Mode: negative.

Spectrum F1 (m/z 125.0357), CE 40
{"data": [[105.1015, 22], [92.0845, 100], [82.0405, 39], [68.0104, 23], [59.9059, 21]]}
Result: Best ion formula, uncertain: C5H5N2O2-. Some main peaks are unassigned, so the spectrum may be mixed. Retention 15.9 min.

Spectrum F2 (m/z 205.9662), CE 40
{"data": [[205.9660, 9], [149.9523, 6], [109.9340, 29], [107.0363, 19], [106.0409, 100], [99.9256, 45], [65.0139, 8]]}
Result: No confident formula. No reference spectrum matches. Retention 15.9 min.

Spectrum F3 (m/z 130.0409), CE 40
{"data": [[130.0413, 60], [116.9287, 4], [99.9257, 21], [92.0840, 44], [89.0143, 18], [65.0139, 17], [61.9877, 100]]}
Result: Best ion formula, uncertain: C7H4N3-. Some main peaks are unassigned, so the spectrum may be mixed. The spectrum may be mixed. Retention 16.0 min.

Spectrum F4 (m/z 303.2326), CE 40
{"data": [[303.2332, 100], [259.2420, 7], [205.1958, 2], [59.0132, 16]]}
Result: Ion C20H31O2-, likely [M-H]- of C20H32O2; structure open. Likely class: Fatty Acyls. (p = 0.83). Retention 16.0 min.
Peak formulas, by exact mass: 303.2332 precursor; 205.1958 C15H25-; 59.0132 C2H3O2-

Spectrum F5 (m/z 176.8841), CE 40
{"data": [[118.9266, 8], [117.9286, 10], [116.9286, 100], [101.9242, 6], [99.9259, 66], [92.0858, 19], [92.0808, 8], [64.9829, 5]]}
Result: Likely inorganic or metal-containing ion. (p = 0.80) The spectrum may be mixed. Retention 16.1 min.

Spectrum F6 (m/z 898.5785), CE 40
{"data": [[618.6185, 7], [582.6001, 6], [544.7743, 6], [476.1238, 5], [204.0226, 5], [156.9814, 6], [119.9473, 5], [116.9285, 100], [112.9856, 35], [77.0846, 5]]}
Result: Best ion formula, uncertain: C46H86NNaO12P-. This ion alone may not settle the call. Some main peaks are unassigned, so the spectrum may be mixed. Retention 16.2 min.

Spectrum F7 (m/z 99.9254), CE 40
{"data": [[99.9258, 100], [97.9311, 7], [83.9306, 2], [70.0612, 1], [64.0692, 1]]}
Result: Likely inorganic or metal-containing ion. (p = 0.65). Retention 16.2 min.

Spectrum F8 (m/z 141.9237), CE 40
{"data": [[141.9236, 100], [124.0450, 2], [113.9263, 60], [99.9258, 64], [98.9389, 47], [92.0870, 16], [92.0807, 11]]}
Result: Likely inorganic or metal-containing ion. (p = 0.80). Retention 16.2 min.

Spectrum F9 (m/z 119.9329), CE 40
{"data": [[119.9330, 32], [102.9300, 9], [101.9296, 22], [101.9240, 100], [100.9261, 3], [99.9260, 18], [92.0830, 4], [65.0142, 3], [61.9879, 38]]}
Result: Likely inorganic or metal-containing ion. (p = 0.65) The spectrum may be mixed. Retention 16.2 min.

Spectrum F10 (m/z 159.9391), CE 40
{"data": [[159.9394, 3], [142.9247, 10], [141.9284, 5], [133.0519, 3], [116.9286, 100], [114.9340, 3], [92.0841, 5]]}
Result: Likely inorganic or metal-containing ion. (p = 0.80). Retention 16.2 min.

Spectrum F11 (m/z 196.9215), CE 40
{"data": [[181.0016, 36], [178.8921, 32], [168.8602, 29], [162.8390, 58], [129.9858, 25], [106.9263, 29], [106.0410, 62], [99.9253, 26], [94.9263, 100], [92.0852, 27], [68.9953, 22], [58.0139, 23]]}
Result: Likely inorganic or metal-containing ion. (p = 0.80). Retention 16.3 min.

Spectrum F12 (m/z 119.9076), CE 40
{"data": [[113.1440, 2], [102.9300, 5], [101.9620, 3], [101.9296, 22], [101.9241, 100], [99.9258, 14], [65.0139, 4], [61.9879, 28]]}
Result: Likely inorganic or metal-containing ion. (p = 0.80) The spectrum may be mixed. Retention 16.5 min.

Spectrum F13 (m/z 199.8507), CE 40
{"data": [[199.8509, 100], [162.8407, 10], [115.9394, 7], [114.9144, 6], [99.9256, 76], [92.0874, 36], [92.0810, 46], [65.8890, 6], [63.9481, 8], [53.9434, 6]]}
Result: Likely inorganic or metal-containing ion. (p = 0.80). Retention 16.7 min.

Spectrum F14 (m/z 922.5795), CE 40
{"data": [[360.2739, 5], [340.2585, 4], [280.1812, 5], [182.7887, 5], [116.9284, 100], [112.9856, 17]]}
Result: Best ion formula, uncertain: C48H86NNaO12P-. This ion alone may not settle the call. Some main peaks are unassigned, so the spectrum may be mixed. Retention 16.7 min.

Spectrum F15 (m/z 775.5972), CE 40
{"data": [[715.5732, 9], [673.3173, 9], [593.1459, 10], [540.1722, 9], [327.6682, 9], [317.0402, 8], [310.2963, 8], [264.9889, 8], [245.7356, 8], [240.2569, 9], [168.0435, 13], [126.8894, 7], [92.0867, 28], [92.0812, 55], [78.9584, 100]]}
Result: Best ion formula, uncertain: C42H84N2O8P-. (p = 0.77). Retention 16.7 min.
Peak formulas, by exact mass: 168.0435 C4H11NO4P-; 78.9584 O3P-

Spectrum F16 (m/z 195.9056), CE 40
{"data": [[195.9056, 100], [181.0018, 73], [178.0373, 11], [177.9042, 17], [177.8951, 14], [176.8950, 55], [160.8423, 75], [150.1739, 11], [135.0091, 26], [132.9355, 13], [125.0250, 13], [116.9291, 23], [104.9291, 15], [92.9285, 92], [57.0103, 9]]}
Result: Likely inorganic or metal-containing ion. (p = 0.80) The spectrum may be mixed. Retention 16.8 min.

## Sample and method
Species: Canis lupus familiaris
Instrument: Thermo Q Exactive Orbitrap
Material: serum
Sample: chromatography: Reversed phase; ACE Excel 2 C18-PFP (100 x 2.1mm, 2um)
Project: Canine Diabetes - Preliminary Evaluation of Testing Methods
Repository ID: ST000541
